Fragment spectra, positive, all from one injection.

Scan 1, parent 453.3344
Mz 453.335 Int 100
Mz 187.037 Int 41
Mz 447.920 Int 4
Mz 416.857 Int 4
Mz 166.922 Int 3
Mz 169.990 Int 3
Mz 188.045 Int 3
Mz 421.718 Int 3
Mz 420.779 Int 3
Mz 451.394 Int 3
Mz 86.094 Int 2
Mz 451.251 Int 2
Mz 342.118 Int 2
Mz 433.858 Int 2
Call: Tentative composition C30H45O3+. This scan alone may not settle the call. Estimated probability 0.69. RT = 13.0 min.
Annotated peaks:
453.335 = C30H45O3+ (precursor)
187.037 = C11H7O3+

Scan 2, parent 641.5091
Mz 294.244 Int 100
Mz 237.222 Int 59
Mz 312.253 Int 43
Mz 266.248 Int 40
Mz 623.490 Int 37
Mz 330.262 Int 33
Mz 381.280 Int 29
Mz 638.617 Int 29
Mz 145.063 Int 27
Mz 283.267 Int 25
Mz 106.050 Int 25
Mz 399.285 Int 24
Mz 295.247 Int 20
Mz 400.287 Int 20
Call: The ion is C36H69N2O7+. RT = 13.0 min

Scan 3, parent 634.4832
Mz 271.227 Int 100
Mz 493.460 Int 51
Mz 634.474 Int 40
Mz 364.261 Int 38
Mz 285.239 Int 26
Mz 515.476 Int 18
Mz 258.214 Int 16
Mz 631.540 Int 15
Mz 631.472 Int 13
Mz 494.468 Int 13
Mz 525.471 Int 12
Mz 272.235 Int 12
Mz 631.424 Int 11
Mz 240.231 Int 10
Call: Tentatively the lipid PE O-29:1 (C34H68NO7P, [M+H]+). Estimated probability 0.58. RT = 13.0 min.
Annotated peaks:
634.474 = C34H69NO7P+ (precursor)
493.460 = C32H61O3+
364.261 = C18H39NO4P+
272.235 = C19H30N+
271.227 = C16H31O3+
240.231 = C15H30NO+

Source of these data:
Organism or sample type: Mus musculus
Mass spectrometer: maXis
Study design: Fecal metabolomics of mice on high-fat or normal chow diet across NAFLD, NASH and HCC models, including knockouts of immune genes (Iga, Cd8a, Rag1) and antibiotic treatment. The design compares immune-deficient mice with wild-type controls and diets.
Strain: C57Bl/6
Time: 6 months
Material: feces
Extract: ethanol-water (9:1)
Health: NASH, obesity, no IgA
Treatment: high-fat diet
Genotype: Iga knockout
Method: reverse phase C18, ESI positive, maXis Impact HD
Antibiotics: none
Study: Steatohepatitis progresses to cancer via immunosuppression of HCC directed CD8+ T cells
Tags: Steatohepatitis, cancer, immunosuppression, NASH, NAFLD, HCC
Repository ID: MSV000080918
